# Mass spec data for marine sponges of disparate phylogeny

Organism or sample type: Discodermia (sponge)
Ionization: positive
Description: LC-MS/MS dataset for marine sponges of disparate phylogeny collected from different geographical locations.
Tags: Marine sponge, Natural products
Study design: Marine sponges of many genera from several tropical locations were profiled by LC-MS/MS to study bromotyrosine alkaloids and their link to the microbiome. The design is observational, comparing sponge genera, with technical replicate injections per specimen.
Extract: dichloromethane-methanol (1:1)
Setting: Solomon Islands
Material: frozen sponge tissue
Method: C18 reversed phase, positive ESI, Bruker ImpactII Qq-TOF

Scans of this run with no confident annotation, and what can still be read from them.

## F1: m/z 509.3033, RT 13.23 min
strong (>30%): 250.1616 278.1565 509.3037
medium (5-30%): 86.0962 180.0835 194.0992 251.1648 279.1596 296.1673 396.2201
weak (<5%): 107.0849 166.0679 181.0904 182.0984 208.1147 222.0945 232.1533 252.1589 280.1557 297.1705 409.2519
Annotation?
Formula candidates: C27H45N2O5S+ (93% of fragment height). Assuming C27H45N2O5S+: peaks explained: 409.2519 C22H37N2O3S+, 396.2201 C21H34NO4S+, 296.1673 C16H26NO2S+, 278.1565 C16H24NOS+, 252.1589 C14H22NO3+, 250.1616 C15H24NS+, 232.1533 C11H22NO4+, 194.0992 C11H16NS+, 180.0835 C10H14NS+, 86.0962 C5H12N+.

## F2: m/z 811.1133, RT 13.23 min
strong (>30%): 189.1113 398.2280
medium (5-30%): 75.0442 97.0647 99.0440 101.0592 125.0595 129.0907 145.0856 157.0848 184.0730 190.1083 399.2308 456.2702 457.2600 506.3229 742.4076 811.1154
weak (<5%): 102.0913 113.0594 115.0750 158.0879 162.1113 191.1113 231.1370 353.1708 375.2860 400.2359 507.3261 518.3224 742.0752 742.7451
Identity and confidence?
Low-mass fragments fit 145.0856 C7H13O3+, 129.0907 C7H13O2+, 125.0595 C7H9O2+, 101.0592 C5H9O2+, 99.0440 C5H7O2+, 97.0647 C6H9O+, 75.0442 C3H7O2+.

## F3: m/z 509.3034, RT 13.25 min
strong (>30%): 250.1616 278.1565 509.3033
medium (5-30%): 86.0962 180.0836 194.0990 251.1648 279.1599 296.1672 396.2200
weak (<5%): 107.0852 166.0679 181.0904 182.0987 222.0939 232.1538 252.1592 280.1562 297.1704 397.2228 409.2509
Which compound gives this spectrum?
Formula candidates: C27H45N2O5S+ (85% of fragment height). Assuming C27H45N2O5S+: peaks explained: 409.2509 C22H37N2O3S+, 396.2200 C21H34NO4S+, 296.1672 C16H26NO2S+, 278.1565 C16H24NOS+, 250.1616 C15H24NS+, 194.0990 C11H16NS+, 180.0836 C10H14NS+, 86.0962 C5H12N+.

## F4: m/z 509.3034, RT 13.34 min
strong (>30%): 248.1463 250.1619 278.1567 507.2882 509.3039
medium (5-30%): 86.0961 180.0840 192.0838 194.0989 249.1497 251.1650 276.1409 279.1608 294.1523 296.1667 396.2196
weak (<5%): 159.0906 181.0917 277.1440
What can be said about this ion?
Formula candidates: C27H45N2O5S+ (97% of fragment height). Assuming C27H45N2O5S+: peaks explained: 396.2196 C21H34NO4S+, 296.1667 C16H26NO2S+, 278.1567 C16H24NOS+, 276.1409 C16H22NOS+, 250.1619 C15H24NS+, 248.1463 C15H22NS+, 194.0989 C11H16NS+, 192.0838 C11H14NS+, 180.0840 C10H14NS+, 159.0906 C10H11N2+, 86.0961 C5H12N+.

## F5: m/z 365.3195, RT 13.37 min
strong (>30%): 157.1006 [C12H13+] 365.3197 [C27H41+ precursor]
medium (5-30%): 81.0696 [C6H9+] 95.0855 [C7H11+] 109.1010 [C8H13+] 123.1162 [C9H15+] 158.1042 159.1165 [C12H15+]
weak (<5%): 67.0548 79.0541 [C6H7+] 91.0539 93.0697 [C7H9+] 103.0386 105.0696 [C8H9+] 107.0859 [C8H11+] 119.0859 121.1011 [C9H13+] 129.0698 131.0850 133.1010 [C10H13+] 135.1163 [C10H15+] 137.1321 [C10H17+] 142.0771 143.0842 145.1001 147.1163 149.1317 155.0847 160.1196 171.1157 [C13H15+] 183.1161 [C14H15+] 197.1323 [C15H17+] 211.1477 [C16H19+] 231.2097 [C17H27+] 247.2418 [C18H31+] 331.2634
Annotation?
Tentative composition C27H41+.

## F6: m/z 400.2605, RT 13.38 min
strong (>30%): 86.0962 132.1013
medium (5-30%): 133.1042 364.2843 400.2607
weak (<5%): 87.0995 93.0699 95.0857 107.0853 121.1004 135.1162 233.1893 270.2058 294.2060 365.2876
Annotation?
Formula candidates: C21H39NO4P+ (80% of fragment height). The first would be C21H38NO4P as [M+H]+. Assuming C21H39NO4P+: assigned ions: 93.0699 C7H9+, 86.0962 C5H12N+.

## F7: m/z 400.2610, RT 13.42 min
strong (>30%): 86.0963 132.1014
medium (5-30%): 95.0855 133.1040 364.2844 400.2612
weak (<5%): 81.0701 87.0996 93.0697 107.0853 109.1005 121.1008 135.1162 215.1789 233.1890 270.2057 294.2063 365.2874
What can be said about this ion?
Formula candidates: C21H39NO4P+ (81% of fragment height); C22H39ClNO3+ (88% of fragment height). The first would be C21H38NO4P as [M+H]+. Assuming C21H39NO4P+: assigned ions: 107.0853 C8H11+, 95.0855 C7H11+, 93.0697 C7H9+, 86.0963 C5H12N+.

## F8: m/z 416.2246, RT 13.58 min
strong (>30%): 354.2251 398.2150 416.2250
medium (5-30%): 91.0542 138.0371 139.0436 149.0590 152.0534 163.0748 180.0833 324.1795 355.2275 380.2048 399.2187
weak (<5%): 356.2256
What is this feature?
The ion is C24H34NO3S+.

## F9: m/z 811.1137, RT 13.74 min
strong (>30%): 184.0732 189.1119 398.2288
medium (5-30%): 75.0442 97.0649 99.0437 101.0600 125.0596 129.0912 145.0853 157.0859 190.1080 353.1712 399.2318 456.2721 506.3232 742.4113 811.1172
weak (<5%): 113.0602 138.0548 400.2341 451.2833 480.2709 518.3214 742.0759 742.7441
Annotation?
Low-mass fragments fit 157.0859 C8H13O3+, 145.0853 C7H13O3+, 125.0596 C7H9O2+, 101.0600 C5H9O2+, 99.0437 C5H7O2+, 97.0649 C6H9O+, 75.0442 C3H7O2+.

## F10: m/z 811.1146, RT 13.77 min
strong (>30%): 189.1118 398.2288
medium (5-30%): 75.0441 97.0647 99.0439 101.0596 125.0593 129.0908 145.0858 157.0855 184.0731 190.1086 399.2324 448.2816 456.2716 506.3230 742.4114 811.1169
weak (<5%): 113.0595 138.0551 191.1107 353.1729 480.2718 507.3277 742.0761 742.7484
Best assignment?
Low-mass fragments fit 157.0855 C8H13O3+, 145.0858 C7H13O3+, 129.0908 C7H13O2+, 125.0593 C7H9O2+, 101.0596 C5H9O2+, 99.0439 C5H7O2+, 97.0647 C6H9O+, 75.0441 C3H7O2+.

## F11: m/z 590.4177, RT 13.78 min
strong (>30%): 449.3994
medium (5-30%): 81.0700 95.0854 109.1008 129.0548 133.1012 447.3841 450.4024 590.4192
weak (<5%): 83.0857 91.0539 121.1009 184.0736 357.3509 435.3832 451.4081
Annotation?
The ion is C31H61NO7P+.

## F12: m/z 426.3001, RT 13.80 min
strong (>30%): 134.0961 [C9H12N+] 180.1015 [C10H14NO2+] 426.3002 [C27H40NO3+ precursor]
medium (5-30%): 93.0696 [C7H9+] 95.0856 [C7H11+] 135.0999 181.1049
weak (<5%): 79.0542 81.0696 91.0542 97.0650 105.0699 107.0855 [C8H11+] 109.1010 119.0734 121.1009 [C9H13+] 135.1163 [C10H15+] 219.2098 247.2053 398.3059
Annotation?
Ion C27H40NO3+, likely [M+H]+ of C27H39NO3; structure open.
Possible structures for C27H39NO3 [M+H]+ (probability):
Spongidepsin, C#CCCCC1CC(C)CCC(C)CC(C)C(=O)N(C)C(Cc2ccccc2)C(=O)O1 (44%)
other (56%)

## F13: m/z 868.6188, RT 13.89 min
strong (>30%): 180.1016 [C10H14NO2+] 426.3007 [C30H38N2+•] 448.2829 [C29H38NO3+]
medium (5-30%): 134.0961 [C9H12N+] 181.1050 427.3040 449.2858
weak (<5%): 428.3071
Annotation?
Ion C54H82N3O6+, likely [2M+NH4]+ of C27H39NO3; structure open. Another ion of the same compound would help confirm this.

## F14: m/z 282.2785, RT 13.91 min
strong (>30%): 282.2788 [C18H36NO+ precursor]
medium (5-30%): 69.0702 [C5H9+] 83.0855 [C6H11+] 93.0695 [C7H9+] 95.0857 [C7H11+] 97.1009 [C7H13+] 128.1067 [C7H14NO+] 135.1165 [C10H15+] 247.2426 265.2527
weak (<5%): 100.0760 [C5H10NO+] 111.1174 114.0909 [C6H12NO+] 121.1008 [C9H13+] 149.1317 [C11H17+] 266.2555
Annotation?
The ion is C18H36NO+. Class: Fatty Acyls.

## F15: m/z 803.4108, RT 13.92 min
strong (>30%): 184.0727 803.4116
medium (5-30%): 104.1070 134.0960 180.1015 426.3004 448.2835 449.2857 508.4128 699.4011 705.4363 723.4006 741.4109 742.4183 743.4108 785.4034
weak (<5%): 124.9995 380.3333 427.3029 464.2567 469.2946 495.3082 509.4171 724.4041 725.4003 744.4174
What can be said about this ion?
Low-mass fragments fit 134.0960 C9H12N+, 104.1070 C5H14NO+.
